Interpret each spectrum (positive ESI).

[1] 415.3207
133.0636; 23.5%
149.0595; 100.0% C9H9O2+
150.0644; 21.7%
213.1701; 11.5%
237.1262; 7.1%
255.2079; 7.1%
355.2611; 10.7%
397.3093; 72.5% C27H41O2+
398.3107; 14.4%
399.3253; 9.5%
413.1955; 9.1%
413.2681; 11.8%
413.3051; 42.6%
415.3162; 40.4% precursor
-> C27H43O3+; most likely C27H42O3 as [M+H]+. No structure assigned. (p = 0.79). Retention time: 5.4 min.

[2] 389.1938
149.0658; 0.8%
149.0842; 0.6%
201.1510; 0.6%
227.1203; 0.6%
233.0787; 16.7% C11H14NaO4+
234.0784; 1.6%
279.1859; 0.7%
336.7896; 0.6%
371.2467; 1.5%
371.2957; 0.6%
387.2079; 0.8%
387.2581; 0.6%
387.2995; 1.6%
389.1935; 100.0% precursor
-> Best ion formula, uncertain: C20H30NaO6+. (p = 0.81). Retention time: 5.3 min.

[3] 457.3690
95.0859; 31.4% C7H11+
119.0861; 44.1% C9H11+
161.1329; 32.6% C12H17+
175.1489; 48.3% C13H19+
189.1618; 41.8%
201.1630; 31.3% C15H21+
205.1592; 63.2% C14H21O+
207.1729; 48.2%
219.1736; 39.8% C15H23O+
233.1910; 53.4% C16H25O+
421.3439; 76.7%
439.3586; 100.0% C30H47O2+
440.3624; 30.9%
457.3697; 67.3% precursor
-> C30H49O3+; most likely C30H48O3 as [M+H]+. No structure assigned. (p = 0.82). Retention time: 5.1 min.

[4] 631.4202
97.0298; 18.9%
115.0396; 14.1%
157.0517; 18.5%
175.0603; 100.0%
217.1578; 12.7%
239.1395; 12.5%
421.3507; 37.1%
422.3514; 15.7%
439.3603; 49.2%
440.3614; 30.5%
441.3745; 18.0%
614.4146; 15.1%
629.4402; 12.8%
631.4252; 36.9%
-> The ion is C37H59O8+. Retention time: 5.2 min.

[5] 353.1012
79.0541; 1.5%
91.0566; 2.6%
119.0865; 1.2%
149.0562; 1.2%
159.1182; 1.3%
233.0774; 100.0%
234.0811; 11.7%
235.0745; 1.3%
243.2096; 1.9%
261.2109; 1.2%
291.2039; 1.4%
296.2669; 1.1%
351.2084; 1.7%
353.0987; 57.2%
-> Best ion formula, uncertain: C18H18NaO6+. A better scan would help confirm this. Retention time: 5.4 min.

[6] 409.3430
84.0810; 28.4% C5H10N+
119.0875; 2.6%
130.0863; 10.2% C6H12NO2+
131.0924; 2.5%
131.1176; 2.7% C6H15N2O+
147.1123; 10.0% C6H15N2O2+
149.0576; 3.1%
163.0752; 3.0% C10H11O2+
337.2505; 3.2%
346.3098; 5.8% C23H40NO+
389.2707; 3.0%
391.2502; 2.9%
407.2378; 6.7%
409.3419; 100.0% precursor
-> Probably FA 18:2 amide of lysine, C24H44N2O3, as [M+H]+. (p = 0.74). Retention time: 5.4 min.

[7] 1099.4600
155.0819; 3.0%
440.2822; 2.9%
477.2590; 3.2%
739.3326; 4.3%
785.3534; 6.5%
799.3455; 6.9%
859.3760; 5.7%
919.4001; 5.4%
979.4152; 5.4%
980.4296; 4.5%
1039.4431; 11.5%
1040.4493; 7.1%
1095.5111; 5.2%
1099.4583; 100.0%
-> Fragments with one fitting formula: 155.0819 C7H11N2O2+. Retention time: 5.4 min.

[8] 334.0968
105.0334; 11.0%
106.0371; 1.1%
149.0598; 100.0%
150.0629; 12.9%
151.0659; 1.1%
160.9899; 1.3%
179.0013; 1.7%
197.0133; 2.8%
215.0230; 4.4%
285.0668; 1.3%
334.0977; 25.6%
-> No annotation. Retention time: 5.3 min.

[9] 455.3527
95.0869; 16.1%
133.1017; 13.6% C10H13+
135.1173; 17.6% C10H15+
189.1642; 13.4% C14H21+
193.1598; 19.5% C13H21O+
201.1623; 10.9%
207.1729; 12.2%
219.1765; 11.5%
261.1845; 40.2% C17H25O2+
262.1893; 11.1%
419.3315; 19.4% C30H43O+
437.3427; 63.0% C30H45O2+
438.3430; 16.6%
455.3518; 100.0% precursor
-> C30H47O3+; most likely C30H46O3 as [M+H]+. No structure assigned. (p = 0.75). Retention time: 5.5 min.

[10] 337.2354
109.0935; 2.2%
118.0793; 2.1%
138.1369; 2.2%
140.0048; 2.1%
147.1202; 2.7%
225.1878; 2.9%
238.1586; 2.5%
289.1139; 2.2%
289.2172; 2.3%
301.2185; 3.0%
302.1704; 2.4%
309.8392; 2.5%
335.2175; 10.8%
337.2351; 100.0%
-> Best ion formula, uncertain: C18H34NaO4+. A better scan would help confirm this. Retention time: 5.1 min.

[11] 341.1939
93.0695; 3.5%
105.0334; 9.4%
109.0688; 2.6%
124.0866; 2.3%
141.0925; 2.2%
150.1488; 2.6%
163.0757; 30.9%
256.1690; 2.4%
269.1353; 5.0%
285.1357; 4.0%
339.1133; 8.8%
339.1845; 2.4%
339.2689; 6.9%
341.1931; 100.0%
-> Fragments with one fitting formula: 124.0866 C6H10N3+, 93.0695 C7H9+. Retention time: 5.2 min.

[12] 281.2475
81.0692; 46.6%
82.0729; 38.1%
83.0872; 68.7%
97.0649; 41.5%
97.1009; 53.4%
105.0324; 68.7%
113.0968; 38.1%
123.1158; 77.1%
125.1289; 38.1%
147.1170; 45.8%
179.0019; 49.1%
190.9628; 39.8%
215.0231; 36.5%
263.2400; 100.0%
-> Best ion formula, uncertain: C18H33O2+. Some main peaks are unassigned, so the spectrum may be mixed. Retention time: 5.3 min.

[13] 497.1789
93.0686; 0.5%
161.1399; 0.6%
233.0794; 10.9% C11H14NaO4+
234.0825; 1.3%
261.1116; 1.8% C15H17O4+
277.0707; 1.6% C14H13O6+
307.1679; 1.0% C19H24NaO2+
381.0940; 12.1% C19H18NaO7+
382.1029; 2.4% C19H19NaO7+•
383.0999; 1.4%
494.3111; 0.8%
494.3701; 1.0%
495.3100; 1.1%
497.1787; 100.0% precursor
-> C25H30NaO9+; most likely C25H30O9 as [M+Na]+. No structure assigned. (p = 0.90). Retention time: 4.9 min.

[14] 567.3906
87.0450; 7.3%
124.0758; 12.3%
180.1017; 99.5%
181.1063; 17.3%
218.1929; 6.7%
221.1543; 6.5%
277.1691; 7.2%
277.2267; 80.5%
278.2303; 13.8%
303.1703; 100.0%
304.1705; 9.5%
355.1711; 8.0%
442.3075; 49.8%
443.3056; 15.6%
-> Ranked ion formulas (unconfirmed): C33H51N4O4+ 0.08. Fragments with one fitting formula: 124.0758 C7H10NO+. Retention time: 5.2 min.

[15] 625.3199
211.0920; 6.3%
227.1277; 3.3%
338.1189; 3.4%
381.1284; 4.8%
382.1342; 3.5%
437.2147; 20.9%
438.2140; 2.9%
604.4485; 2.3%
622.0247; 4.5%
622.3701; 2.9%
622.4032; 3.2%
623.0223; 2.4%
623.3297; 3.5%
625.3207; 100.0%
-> Best ion formula, uncertain: C30H50NaO12+. A better scan would help confirm this. Retention time: 5.1 min.

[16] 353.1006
105.0677; 7.7%
123.1132; 7.1%
152.1175; 5.5%
179.1438; 14.8%
233.0786; 100.0% C11H14NaO4+
234.0834; 6.8%
267.1431; 6.6%
277.2126; 8.4%
293.1392; 6.2%
320.2729; 5.6%
323.2291; 5.6%
335.2570; 8.8%
351.2584; 22.1%
353.1003; 50.6% precursor
-> Best ion formula, uncertain: C18H18NaO6+. (p = 0.55). Retention time: 5.5 min.

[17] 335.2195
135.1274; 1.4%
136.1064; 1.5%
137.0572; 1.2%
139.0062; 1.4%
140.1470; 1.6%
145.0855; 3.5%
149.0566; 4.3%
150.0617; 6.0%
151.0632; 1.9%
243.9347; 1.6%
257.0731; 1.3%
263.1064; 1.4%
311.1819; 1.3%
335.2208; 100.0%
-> The ion is C18H32NaO4+. A better scan would help confirm this. Retention time: 5.1 min.

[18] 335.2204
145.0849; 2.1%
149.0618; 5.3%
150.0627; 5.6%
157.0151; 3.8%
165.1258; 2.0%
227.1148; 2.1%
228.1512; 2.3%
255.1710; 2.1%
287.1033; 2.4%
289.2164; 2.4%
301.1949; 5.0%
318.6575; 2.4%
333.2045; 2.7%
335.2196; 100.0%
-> The ion is C18H32NaO4+. A better scan would help confirm this. Retention time: 5.1 min.

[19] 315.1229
105.0336; 15.3% C7H5O+
106.0370; 1.0%
149.0601; 100.0% C9H9O2+
150.0634; 14.7%
-> Tentatively Diethylene glycol dibenzoate, O=C(OCCOCCOC(=O)c1ccccc1)c1ccccc1 (C18H18O5, [M+H]+). (p = 0.62). Retention time: 5.2 min.
Possible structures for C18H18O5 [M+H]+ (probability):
0.62 Diethylene glycol dibenzoate, O=C(OCCOCCOC(=O)c1ccccc1)c1ccccc1
0.38 not listed

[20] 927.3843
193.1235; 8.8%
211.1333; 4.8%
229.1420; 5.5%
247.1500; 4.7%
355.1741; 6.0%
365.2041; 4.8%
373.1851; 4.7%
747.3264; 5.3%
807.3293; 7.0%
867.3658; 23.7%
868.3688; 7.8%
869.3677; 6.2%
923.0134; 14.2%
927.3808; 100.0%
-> Neutral losses: C2H4O2 to 867.3658. Retention time: 5.1 min.

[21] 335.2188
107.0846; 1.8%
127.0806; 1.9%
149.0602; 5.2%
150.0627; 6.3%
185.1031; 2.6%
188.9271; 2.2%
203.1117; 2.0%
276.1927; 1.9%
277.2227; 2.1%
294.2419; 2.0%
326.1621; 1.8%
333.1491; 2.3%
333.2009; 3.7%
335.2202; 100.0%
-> Best ion formula, uncertain: C18H32NaO4+. A better scan would help confirm this. Retention time: 5.2 min.

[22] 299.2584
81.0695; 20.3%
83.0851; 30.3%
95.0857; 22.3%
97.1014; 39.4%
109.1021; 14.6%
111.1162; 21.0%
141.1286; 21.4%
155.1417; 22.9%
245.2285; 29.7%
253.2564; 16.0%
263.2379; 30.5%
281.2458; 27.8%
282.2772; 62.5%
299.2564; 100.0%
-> Neutral losses: 2 H2O to 263.2379. Fragments with one fitting formula: 111.1162 C8H15+, 97.1014 C7H13+, 95.0857 C7H11+, 83.0851 C6H11+, 81.0695 C6H9+. Retention time: 5.4 min.

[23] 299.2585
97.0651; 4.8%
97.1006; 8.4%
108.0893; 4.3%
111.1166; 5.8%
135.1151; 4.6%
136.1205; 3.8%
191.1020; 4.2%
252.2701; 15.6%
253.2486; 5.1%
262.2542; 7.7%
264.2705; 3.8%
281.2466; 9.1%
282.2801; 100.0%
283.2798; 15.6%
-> C18H35O3+; most likely C18H34O3 as [M+H]+. No structure assigned. Some main peaks are unassigned, so the spectrum may be mixed. Retention time: 5.3 min.

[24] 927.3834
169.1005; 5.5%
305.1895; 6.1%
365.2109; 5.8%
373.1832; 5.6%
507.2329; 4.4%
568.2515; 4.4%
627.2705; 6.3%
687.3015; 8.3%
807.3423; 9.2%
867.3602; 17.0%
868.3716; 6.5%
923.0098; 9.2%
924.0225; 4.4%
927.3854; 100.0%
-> Neutral losses: C2H4O2 to 867.3602. Retention time: 5.1 min.

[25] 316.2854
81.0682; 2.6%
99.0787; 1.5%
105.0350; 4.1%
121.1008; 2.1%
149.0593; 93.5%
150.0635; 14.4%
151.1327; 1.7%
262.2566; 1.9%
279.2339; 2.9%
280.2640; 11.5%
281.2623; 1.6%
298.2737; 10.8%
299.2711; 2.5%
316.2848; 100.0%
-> C18H38NO3+; most likely C18H37NO3 as [M+H]+. No structure assigned. Retention time: 5.0 min.

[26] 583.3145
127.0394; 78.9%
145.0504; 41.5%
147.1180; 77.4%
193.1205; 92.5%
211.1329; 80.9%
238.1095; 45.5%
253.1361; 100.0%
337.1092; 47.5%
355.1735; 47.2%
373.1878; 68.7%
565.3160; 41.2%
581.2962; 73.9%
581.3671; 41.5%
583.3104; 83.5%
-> Fragments with one fitting formula: 127.0394 C6H7O3+. Retention time: 5.0 min.

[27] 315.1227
105.0335; 15.5% C7H5O+
106.0367; 1.1%
149.0600; 100.0% C9H9O2+
150.0631; 16.5%
-> Tentatively Diethylene glycol dibenzoate, O=C(OCCOCCOC(=O)c1ccccc1)c1ccccc1 (C18H18O5, [M+H]+). (p = 0.62). Retention time: 5.3 min.
Possible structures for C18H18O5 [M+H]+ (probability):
0.62 Diethylene glycol dibenzoate, O=C(OCCOCCOC(=O)c1ccccc1)c1ccccc1
0.38 not listed

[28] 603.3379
125.0962; 9.7% C8H13O+
171.1014; 11.4% C9H15O3+
189.1127; 16.9% C9H17O4+
227.1283; 49.1% C12H19O4+
245.1390; 6.5% C12H21O5+
365.1375; 7.2%
397.2232; 38.8% C21H33O7+
398.2256; 12.4%
415.2319; 100.0% C21H35O8+
416.2357; 25.6%
567.3168; 28.2% C30H47O10+
568.3228; 10.3%
585.3270; 43.1% C30H49O11+
586.3309; 16.3%
-> Best ion formula, uncertain: C30H51O12+. Retention time: 5.1 min.

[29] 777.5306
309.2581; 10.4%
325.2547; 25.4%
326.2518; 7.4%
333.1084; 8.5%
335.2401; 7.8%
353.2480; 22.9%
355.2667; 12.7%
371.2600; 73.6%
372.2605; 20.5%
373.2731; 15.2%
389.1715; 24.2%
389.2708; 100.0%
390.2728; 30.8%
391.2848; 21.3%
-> Best ion formula, uncertain: C48H73O8+. A better scan would help confirm this. Retention time: 5.0 min.

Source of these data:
Organism: Homo sapiens
Acquired on: maXis
Study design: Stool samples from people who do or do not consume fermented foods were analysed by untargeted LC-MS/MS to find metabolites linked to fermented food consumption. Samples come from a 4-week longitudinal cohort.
Material: feces
Project: Danone fermentation study
Tags: fecal, fermentation, fermented foods
Accession: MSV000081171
